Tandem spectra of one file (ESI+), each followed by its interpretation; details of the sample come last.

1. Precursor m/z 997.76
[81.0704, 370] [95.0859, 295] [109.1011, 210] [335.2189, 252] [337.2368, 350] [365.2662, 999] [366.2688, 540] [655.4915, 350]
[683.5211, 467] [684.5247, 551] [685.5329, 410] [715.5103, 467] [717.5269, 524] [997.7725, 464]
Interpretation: By mass alone: 109.1011 C8H13+, 95.0859 C7H11+, 81.0704 C6H9+. No formula scored well. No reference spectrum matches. Elutes at 10.4 min.

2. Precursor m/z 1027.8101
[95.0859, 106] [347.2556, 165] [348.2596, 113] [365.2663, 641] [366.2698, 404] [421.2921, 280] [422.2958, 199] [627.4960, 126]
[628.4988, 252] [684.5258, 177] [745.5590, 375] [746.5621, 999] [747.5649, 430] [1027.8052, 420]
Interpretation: By mass alone: 95.0859 C7H11+. No formula scored well. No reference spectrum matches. Elutes at 10.4 min.

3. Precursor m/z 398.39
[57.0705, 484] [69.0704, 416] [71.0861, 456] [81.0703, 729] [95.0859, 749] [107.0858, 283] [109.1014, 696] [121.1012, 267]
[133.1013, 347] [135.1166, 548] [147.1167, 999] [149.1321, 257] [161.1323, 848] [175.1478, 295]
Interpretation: By mass alone: 161.1323 C12H17+, 147.1167 C11H15+, 133.1013 C10H13+, 109.1014 C8H13+, 107.0858 C8H11+, 95.0859 C7H11+, 81.0703 C6H9+, 71.0861 C5H11+, 69.0704 C5H9+, 57.0705 C4H9+. No formula scored well. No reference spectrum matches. Elutes at 10.4 min.

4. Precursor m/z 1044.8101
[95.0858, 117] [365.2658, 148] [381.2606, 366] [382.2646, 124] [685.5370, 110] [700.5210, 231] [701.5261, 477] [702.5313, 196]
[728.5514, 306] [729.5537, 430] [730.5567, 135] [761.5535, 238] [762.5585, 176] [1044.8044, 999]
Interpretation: By mass alone: 95.0858 C7H11+. No formula scored well. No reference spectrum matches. Elutes at 10.4 min.

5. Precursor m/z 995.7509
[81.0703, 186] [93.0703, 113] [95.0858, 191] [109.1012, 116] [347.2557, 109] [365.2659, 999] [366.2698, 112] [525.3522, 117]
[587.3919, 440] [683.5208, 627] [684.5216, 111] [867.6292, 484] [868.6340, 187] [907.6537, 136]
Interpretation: By mass alone: 109.1012 C8H13+, 95.0858 C7H11+, 93.0703 C7H9+, 81.0703 C6H9+. No formula scored well. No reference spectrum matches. Elutes at 10.4 min.

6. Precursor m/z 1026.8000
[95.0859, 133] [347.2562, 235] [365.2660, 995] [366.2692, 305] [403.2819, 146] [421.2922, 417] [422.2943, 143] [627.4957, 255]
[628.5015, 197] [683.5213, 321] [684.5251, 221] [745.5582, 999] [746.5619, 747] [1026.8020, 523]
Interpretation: By mass alone: 95.0859 C7H11+. No formula scored well. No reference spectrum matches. Elutes at 10.5 min.

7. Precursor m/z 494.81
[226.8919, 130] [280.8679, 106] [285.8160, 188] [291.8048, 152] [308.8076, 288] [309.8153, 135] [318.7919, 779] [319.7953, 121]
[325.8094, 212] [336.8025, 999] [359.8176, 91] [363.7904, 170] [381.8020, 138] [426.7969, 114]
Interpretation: Reads as inorganic or metal-containing ion. Elutes at 10.5 min.

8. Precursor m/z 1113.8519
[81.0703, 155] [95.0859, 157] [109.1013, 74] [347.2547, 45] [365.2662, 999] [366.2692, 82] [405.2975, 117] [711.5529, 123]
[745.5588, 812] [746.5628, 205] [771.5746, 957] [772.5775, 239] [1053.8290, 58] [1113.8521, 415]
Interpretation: By mass alone: 109.1013 C8H13+, 95.0859 C7H11+, 81.0703 C6H9+. No formula scored well. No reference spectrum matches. Elutes at 10.5 min.

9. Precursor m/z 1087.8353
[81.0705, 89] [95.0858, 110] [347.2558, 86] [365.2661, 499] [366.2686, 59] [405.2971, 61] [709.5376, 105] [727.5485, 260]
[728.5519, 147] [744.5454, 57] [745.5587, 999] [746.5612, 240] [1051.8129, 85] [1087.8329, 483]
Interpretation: By mass alone: 95.0858 C7H11+, 81.0705 C6H9+. No formula scored well. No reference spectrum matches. Elutes at 10.5 min.

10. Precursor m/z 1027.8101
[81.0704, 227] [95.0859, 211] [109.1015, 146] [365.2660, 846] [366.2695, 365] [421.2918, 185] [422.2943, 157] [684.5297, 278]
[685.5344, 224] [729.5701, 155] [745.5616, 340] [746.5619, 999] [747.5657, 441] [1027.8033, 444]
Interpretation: By mass alone: 109.1015 C8H13+, 95.0859 C7H11+, 81.0704 C6H9+. No formula scored well. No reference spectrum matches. Elutes at 10.5 min.

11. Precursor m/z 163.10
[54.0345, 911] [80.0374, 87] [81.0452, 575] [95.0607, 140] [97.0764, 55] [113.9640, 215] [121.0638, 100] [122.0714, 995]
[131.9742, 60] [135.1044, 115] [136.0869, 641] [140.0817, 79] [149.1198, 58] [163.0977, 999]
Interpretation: By mass alone: 95.0607 C5H7N2+, 81.0452 C4H5N2+. No formula scored well. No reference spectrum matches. Elutes at 10.5 min.

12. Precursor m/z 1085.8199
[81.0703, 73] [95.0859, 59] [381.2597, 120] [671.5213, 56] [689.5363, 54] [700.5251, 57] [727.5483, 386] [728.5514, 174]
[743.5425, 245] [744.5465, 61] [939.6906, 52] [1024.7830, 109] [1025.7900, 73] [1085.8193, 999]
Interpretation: By mass alone: 95.0859 C7H11+, 81.0703 C6H9+. No formula scored well. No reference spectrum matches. Elutes at 10.5 min.

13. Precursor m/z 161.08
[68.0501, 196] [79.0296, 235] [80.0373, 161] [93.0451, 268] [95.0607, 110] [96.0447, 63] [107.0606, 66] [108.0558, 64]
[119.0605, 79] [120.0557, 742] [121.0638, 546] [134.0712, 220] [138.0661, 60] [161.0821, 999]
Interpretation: By mass alone: 108.0558 C5H6N3+, 107.0606 C6H7N2+, 96.0447 C5H6NO+, 95.0607 C5H7N2+, 93.0451 C5H5N2+, 79.0296 C4H3N2+, 68.0501 C4H6N+. No formula scored well. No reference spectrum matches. Elutes at 10.5 min.

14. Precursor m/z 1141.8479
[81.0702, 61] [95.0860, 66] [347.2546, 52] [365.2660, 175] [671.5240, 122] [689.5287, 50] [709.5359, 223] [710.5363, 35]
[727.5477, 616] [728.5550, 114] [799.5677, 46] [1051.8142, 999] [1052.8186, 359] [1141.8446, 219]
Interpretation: By mass alone: 95.0860 C7H11+, 81.0702 C6H9+. No formula scored well. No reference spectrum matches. Elutes at 10.5 min.

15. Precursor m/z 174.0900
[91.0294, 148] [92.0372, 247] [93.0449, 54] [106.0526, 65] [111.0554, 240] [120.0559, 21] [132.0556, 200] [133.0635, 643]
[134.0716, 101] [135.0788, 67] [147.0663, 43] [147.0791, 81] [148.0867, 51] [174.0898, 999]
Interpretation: By mass alone: 147.0663 C7H7N4+, 134.0716 C7H8N3+, 132.0556 C7H6N3+. No formula scored well. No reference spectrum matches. Elutes at 10.5 min.

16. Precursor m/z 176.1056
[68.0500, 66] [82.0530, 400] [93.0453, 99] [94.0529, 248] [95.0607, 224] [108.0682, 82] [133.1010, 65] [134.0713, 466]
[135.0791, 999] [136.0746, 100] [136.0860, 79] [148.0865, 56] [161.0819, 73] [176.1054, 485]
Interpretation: By mass alone: 134.0713 C7H8N3+, 133.1010 C10H13+, 68.0500 C4H6N+. No formula scored well. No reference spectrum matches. Elutes at 10.5 min.

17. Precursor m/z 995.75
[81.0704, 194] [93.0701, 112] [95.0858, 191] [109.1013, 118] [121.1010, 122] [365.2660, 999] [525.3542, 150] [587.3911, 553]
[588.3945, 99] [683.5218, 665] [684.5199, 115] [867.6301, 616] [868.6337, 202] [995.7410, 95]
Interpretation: By mass alone: 109.1013 C8H13+, 95.0858 C7H11+, 93.0701 C7H9+, 81.0704 C6H9+. No formula scored well. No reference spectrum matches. Elutes at 10.5 min.

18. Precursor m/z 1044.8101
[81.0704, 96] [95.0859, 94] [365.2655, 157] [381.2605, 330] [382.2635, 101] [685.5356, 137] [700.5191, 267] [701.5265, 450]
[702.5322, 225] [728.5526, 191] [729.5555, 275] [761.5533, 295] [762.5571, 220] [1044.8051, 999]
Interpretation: By mass alone: 95.0859 C7H11+, 81.0704 C6H9+. No formula scored well. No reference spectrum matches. Elutes at 10.5 min.

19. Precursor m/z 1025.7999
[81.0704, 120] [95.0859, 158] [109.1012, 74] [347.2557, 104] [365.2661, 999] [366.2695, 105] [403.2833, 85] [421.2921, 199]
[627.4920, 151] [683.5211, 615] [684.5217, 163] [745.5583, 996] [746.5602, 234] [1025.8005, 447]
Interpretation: By mass alone: 109.1012 C8H13+, 95.0859 C7H11+, 81.0704 C6H9+. No formula scored well. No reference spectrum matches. Elutes at 10.5 min.

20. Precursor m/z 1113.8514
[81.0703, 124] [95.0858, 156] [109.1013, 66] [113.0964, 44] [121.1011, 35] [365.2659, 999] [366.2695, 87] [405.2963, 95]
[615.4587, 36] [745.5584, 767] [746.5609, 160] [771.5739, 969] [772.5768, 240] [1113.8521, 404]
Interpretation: By mass alone: 109.1013 C8H13+, 95.0858 C7H11+, 81.0703 C6H9+. No formula scored well. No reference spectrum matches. Elutes at 10.5 min.

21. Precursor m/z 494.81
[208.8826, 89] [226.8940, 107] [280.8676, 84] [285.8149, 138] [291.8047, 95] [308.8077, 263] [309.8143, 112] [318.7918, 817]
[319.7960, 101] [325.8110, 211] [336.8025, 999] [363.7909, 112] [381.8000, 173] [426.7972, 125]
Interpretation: Reads as inorganic or metal-containing ion. Elutes at 10.5 min.

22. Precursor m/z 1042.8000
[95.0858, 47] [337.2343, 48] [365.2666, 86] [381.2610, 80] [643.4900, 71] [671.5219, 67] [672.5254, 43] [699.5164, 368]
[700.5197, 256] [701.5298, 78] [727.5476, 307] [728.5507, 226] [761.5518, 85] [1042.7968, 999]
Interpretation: By mass alone: 95.0858 C7H11+. No formula scored well. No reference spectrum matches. Elutes at 10.5 min.

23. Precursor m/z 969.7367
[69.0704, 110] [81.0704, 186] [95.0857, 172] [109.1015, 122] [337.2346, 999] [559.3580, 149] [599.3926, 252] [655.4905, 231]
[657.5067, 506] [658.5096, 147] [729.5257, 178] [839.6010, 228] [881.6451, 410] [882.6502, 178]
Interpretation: By mass alone: 109.1015 C8H13+, 95.0857 C7H11+, 81.0704 C6H9+, 69.0704 C5H9+. No formula scored well. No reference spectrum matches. Elutes at 10.5 min.

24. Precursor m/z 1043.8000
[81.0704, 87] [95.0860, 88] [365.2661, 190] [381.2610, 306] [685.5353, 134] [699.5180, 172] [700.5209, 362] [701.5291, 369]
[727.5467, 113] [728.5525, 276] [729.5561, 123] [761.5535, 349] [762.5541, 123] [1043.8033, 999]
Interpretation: By mass alone: 95.0860 C7H11+, 81.0704 C6H9+. No formula scored well. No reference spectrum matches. Elutes at 10.5 min.

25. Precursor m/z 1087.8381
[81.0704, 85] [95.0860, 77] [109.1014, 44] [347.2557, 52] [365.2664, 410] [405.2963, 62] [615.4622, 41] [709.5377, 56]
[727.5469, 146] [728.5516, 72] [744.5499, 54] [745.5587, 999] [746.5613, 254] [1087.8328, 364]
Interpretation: By mass alone: 95.0860 C7H11+, 81.0704 C6H9+. No formula scored well. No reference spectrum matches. Elutes at 10.5 min.

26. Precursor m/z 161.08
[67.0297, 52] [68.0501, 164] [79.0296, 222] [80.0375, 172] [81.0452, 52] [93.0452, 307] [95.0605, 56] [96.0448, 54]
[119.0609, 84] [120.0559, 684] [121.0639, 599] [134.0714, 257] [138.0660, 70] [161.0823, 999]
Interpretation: By mass alone: 96.0448 C5H6NO+, 95.0605 C5H7N2+, 93.0452 C5H5N2+, 81.0452 C4H5N2+, 79.0296 C4H3N2+, 68.0501 C4H6N+, 67.0297 C3H3N2+. No formula scored well. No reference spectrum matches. Elutes at 10.5 min.

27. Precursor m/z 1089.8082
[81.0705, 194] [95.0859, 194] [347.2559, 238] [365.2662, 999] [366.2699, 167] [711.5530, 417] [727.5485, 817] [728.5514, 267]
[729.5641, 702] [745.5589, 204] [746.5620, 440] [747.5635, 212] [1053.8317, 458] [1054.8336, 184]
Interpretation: By mass alone: 95.0859 C7H11+, 81.0705 C6H9+. No formula scored well. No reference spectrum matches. Elutes at 10.5 min.

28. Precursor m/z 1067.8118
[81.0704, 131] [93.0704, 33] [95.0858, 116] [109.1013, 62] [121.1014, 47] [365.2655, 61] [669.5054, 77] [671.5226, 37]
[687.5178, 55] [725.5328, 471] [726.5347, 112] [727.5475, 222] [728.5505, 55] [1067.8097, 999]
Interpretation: By mass alone: 109.1013 C8H13+, 95.0858 C7H11+, 93.0704 C7H9+, 81.0704 C6H9+. No formula scored well. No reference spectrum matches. Elutes at 10.6 min.

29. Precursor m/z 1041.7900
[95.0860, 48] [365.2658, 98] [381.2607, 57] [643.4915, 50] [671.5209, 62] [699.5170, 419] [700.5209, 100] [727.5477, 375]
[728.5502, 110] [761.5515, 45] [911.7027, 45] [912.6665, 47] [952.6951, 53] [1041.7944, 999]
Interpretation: By mass alone: 95.0860 C7H11+. No formula scored well. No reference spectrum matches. Elutes at 10.6 min.

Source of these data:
Organism or sample type: Euphorbiaceae
Instrument: Q-Exactive Plus
Preparation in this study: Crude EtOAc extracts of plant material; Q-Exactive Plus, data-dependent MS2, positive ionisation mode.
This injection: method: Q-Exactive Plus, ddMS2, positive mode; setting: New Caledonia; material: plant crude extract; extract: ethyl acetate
Project: New Caledonian Euphorbiaceae part1
Accession: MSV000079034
